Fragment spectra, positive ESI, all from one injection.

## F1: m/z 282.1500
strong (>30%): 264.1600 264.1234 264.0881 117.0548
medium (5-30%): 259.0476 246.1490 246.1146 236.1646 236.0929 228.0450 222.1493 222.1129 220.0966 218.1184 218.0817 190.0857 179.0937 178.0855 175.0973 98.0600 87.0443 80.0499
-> Fragments with one fitting formula: 117.0548 C5H9O3+, 98.0600 C5H8NO+, 87.0443 C4H7O2+, 80.0499 C5H6N+. No formula scored well. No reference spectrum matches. Retention time: 174 s.

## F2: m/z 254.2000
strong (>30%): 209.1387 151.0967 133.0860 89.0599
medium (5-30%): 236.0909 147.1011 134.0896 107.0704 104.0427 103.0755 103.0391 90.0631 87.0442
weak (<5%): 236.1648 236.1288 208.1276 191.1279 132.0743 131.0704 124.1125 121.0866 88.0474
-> No formula scored well. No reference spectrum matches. Retention time: 149 s.

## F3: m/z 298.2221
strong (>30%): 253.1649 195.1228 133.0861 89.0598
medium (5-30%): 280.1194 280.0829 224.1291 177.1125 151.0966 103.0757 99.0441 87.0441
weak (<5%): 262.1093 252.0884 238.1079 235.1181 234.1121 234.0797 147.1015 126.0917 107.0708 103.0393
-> Best ion formula, uncertain: C13H32NO6+. Retention time: 180 s.
Peaks: 87.0441 C4H7O2+ | 89.0598 C4H9O2+ | 99.0441 C5H7O2+ | 103.0757 C5H11O2+ | 133.0861 C6H13O3+ | 151.0966 C6H15O4+ | 195.1228 C8H19O5+ | 253.1649 C11H25O6+ (loss of C2H7N)

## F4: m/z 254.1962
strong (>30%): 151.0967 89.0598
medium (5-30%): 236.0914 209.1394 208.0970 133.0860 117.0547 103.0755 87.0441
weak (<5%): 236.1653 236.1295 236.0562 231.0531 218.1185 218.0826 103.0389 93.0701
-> C11H28NO5+; most likely C11H24O5 as [M+NH4]+. No structure assigned. Retention time: 168 s.
Peaks: 87.0441 C4H7O2+ | 89.0598 C4H9O2+ | 103.0389 C4H7O3+ | 103.0755 C5H11O2+ | 117.0547 C5H9O3+ | 133.0860 C6H13O3+ | 151.0967 C6H15O4+ | 209.1394 C9H21O5+ (loss of C2H7N)

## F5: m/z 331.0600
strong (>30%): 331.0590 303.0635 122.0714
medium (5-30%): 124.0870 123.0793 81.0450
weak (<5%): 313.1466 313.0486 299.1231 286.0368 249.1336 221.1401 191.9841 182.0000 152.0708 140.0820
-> Fragments with one fitting formula: 124.0870 C6H10N3+, 122.0714 C6H8N3+, 81.0450 C4H5N2+. No formula scored well. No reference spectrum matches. Retention time: 146 s.

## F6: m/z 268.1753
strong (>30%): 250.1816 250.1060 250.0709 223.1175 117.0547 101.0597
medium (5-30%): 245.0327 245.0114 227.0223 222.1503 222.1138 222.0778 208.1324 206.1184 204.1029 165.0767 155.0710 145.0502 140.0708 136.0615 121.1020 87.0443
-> C11H26NO6+; most likely C11H22O6 as [M+NH4]+. No structure assigned. Likely class: Carboxylic acids and derivatives. A better scan would help confirm this. Retention time: 168 s.
Peaks: 87.0443 C4H7O2+ | 101.0597 C5H9O2+ | 117.0547 C5H9O3+ | 121.1020 C9H13+ | 145.0502 C6H9O4+ | 155.0710 C8H11O3+ | 165.0767 C6H13O5+ | 223.1175 C9H19O6+ (loss of C2H7N)

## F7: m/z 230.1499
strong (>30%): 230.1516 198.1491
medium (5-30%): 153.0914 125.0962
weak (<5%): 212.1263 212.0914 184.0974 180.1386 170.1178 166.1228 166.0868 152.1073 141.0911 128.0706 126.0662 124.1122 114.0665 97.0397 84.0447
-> Fragments with one fitting formula: 170.1178 C9H16NO2+, 153.0914 C9H13O2+, 152.1073 C9H14NO+, 125.0962 C8H13O+, 114.0665 C4H8N3O+. No formula scored well. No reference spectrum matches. Retention time: 165 s.

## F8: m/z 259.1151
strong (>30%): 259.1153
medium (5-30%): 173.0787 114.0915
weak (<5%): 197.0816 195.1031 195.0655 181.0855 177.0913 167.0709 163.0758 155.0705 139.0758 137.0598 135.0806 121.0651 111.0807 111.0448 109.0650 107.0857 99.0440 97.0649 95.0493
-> Best ion formula, uncertain: C10H20NaO6+. Another ion of the same compound would help confirm this. Retention time: 179 s.
Peaks: 95.0493 C6H7O+ | 97.0649 C6H9O+ | 99.0440 C5H7O2+ | 107.0857 C8H11+ | 109.0650 C7H9O+ | 111.0448 C6H7O2+ | 111.0807 C7H11O+ | 121.0651 C8H9O+ | 135.0806 C9H11O+ | 137.0598 C8H9O2+ | 139.0758 C8H11O2+ | 155.0705 C8H11O3+ | 163.0758 C10H11O2+ (loss of H9NaO4) | 167.0709 C9H11O3+ (loss of CH9NaO3) | 173.0787 C6H14NaO4+ (loss of C4H6O2) | 181.0855 C10H13O3+ (loss of H7NaO3) | 259.1153 C10H20NaO6+ (precursor)

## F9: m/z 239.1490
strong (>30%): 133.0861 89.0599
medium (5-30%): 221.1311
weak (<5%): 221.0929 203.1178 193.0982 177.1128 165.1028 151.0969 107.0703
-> Likely pentaethylene glycol, OCCOCCOCCOCCOCCO (C10H22O6, [M+H]+). Likely class: Organooxygen compounds. Retention time: 134 s.
Chance of each structure for C10H22O6 [M+H]+: pentaethylene glycol, OCCOCCOCCOCCOCCO 0.84 | not listed 0.16
Peaks: 89.0599 C4H9O2+ (*CCOCCO) | 133.0861 C6H13O3+ (*CCOCCOCCO)

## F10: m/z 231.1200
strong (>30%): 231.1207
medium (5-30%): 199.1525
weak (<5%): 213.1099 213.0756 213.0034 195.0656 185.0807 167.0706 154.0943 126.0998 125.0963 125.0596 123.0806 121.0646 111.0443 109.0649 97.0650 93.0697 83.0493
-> Best ion formula, uncertain: C9H20NaO5+. Another ion of the same compound would help confirm this. Retention time: 166 s.

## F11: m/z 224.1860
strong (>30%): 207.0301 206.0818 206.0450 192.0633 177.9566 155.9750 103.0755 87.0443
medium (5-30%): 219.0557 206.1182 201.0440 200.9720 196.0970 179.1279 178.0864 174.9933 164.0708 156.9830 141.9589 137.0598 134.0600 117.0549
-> Best ion formula, uncertain: C10H26NO4+. This spectrum alone may not be enough to confirm it. Retention time: 162 s.

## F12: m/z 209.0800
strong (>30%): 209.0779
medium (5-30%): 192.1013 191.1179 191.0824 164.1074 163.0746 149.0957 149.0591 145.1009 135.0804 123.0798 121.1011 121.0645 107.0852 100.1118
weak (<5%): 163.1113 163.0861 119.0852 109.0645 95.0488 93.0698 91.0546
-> Mass differences fit CH2O2 to 163.0746, C2H4O2 to 149.0591, C2H2O3 to 135.0804, C3H2O3 to 123.0798. Fragments with one fitting formula: 135.0804 C9H11O+, 121.1011 C9H13+, 119.0852 C9H11+, 109.0645 C7H9O+, 107.0852 C8H11+, 93.0698 C7H9+, 91.0546 C7H7+. Possible markers: 91.0546 (benzyl or tropylium). No formula scored well. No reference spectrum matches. Retention time: 172 s.

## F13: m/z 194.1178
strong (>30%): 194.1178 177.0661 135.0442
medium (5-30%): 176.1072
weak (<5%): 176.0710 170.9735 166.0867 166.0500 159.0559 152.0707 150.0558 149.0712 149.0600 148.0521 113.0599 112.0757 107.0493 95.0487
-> C11H16NO2+; most likely C11H15NO2 as [M+H]+. No structure assigned. Retention time: 164 s.
Peaks: 107.0493 C7H7O+ (loss of C4H9NO) | 135.0442 C8H7O2+ (loss of C3H9N) | 150.0558 C8H8NO2+ (loss of C3H8) | 176.1072 C11H14NO+ (loss of H2O) | 194.1178 C11H16NO2+ (precursor)

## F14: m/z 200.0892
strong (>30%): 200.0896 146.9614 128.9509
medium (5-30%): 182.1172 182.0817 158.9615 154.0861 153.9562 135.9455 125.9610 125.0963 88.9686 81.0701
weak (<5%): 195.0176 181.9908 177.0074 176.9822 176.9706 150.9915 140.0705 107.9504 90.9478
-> Likely inorganic or metal-containing ion. Retention time: 142 s.

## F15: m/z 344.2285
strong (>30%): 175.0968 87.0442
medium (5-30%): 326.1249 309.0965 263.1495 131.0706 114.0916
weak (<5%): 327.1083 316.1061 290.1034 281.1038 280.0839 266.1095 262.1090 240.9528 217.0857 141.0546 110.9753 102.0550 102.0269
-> Best ion formula, uncertain: C14H34NO8+. Retention time: 156 s.
Peaks: 87.0442 C4H7O2+ | 131.0706 C6H11O3+ | 175.0968 C8H15O4+ | 263.1495 C12H23O6+ (loss of C2H11NO2)

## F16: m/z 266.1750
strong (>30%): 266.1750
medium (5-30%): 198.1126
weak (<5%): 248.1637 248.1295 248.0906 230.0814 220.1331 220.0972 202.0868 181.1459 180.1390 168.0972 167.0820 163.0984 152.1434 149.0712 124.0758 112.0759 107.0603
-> Best ion formula, uncertain: C15H24NO3+. Retention time: 141 s.
Peaks: 112.0759 C6H10NO+ | 124.0758 C7H10NO+ | 152.1434 C10H18N+ | 180.1390 C11H18NO+ (loss of C4H6O2) | 198.1126 C10H16NO3+ (loss of C5H8) | 220.1331 C13H18NO2+ (loss of C2H6O) | 266.1750 C15H24NO3+ (precursor)

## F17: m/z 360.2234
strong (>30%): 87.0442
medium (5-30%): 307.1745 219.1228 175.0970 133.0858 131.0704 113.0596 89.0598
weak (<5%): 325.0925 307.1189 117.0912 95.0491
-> Best ion formula, uncertain: C14H34NO9+. Another ion of the same compound would help confirm this. Retention time: 177 s.
Peaks: 87.0442 C4H7O2+ | 89.0598 C4H9O2+ | 113.0596 C6H9O2+ | 131.0704 C6H11O3+ | 133.0858 C6H13O3+ | 175.0970 C8H15O4+ | 307.1745 C14H27O7+ (loss of 2 H2O + NH3)

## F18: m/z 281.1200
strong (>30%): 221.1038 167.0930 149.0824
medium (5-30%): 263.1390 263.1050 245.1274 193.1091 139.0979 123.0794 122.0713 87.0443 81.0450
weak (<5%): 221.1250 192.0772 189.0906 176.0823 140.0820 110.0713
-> Fragments with one fitting formula: 167.0930 C7H11N4O+, 149.0824 C7H9N4+, 139.0979 C6H11N4+, 87.0443 C4H7O2+, 81.0450 C4H5N2+. No formula scored well. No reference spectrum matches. Retention time: 156 s.

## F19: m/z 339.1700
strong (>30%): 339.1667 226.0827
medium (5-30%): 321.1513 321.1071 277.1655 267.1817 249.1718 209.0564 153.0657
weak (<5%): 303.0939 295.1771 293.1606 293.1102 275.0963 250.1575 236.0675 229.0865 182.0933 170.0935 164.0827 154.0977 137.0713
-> Fragments with one fitting formula: 154.0977 C7H12N3O+, 153.0657 C7H9N2O2+, 137.0713 C7H9N2O+. No formula scored well. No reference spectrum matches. Retention time: 151 s.

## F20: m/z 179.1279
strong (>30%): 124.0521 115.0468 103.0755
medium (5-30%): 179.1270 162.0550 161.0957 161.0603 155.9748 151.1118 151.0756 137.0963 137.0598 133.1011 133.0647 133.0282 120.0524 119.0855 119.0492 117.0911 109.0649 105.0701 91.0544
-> C8H19O4+; most likely C8H18O4 as [M+H]+. No structure assigned. Some main peaks are unassigned, so the spectrum may be mixed. Retention time: 152 s.

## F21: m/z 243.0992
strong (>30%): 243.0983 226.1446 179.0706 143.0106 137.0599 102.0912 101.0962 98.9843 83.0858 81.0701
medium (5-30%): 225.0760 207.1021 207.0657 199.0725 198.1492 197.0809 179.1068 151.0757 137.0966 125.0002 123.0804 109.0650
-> Tentatively 2-butoxyethyl 2-hydroxyethyl hydrogen phosphate, CCCCOCCOP(=O)(O)OCCO (C8H19O6P, [M+H]+). Likely class: Organic phosphoric acids and derivatives. A better scan would help confirm this. Retention time: 176 s.
Chance of each structure for C8H19O6P [M+H]+: 2-butoxyethyl 2-hydroxyethyl hydrogen phosphate, CCCCOCCOP(=O)(O)OCCO 0.58 | not listed 0.42
Peaks: 81.0701 C6H9+ | 83.0858 C6H11+ | 98.9843 H4O4P+ | 101.0962 C6H13O+ | 109.0650 C7H9O+ | 123.0804 C8H11O+ | 125.0002 C2H6O4P+ | 137.0599 C8H9O2+ | 143.0106 C2H8O5P+ | 199.0725 C6H16O5P+ (loss of C2H4O) | 243.0983 C8H20O6P+ (precursor)

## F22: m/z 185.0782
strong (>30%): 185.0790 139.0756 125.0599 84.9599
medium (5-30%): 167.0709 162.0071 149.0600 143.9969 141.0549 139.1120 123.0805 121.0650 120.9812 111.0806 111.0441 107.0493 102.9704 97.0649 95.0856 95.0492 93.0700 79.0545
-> Fragments with one fitting formula: 141.0549 C7H9O3+, 111.0441 C6H7O2+. No formula scored well. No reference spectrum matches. Retention time: 165 s.

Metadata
Sample origin: Pseudo-nitzschia subpacifica
Acquired on: Q-Exactive
Study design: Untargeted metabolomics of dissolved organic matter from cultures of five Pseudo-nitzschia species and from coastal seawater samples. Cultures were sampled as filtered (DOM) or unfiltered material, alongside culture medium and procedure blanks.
Extract: filtered (DOM)
Material: culture dissolved organic matter
Study: Pseudonitzschia Metabolomes
